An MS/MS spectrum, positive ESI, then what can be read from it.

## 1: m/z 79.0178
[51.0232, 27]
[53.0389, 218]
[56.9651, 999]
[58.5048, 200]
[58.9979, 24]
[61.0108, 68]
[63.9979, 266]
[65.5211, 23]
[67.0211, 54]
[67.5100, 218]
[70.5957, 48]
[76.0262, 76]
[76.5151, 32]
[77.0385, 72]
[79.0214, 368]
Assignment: Ion formula C5H3O+; adduct and structure open. Another ion of the same compound would help confirm this. Much of the strong signal is not assigned to this ion. tR 1.3 min.

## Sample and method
Organism: Mus musculus
MS platform: Q Exactive
Sample metadata: time: 12 days post infection; method: C8 reverse phase, positive mode, Q Exactive ddMS2; treatment: Trypanosoma cruzi infection; material: small intestine contents
Study: Mice GIMap Small-Intestine Positive
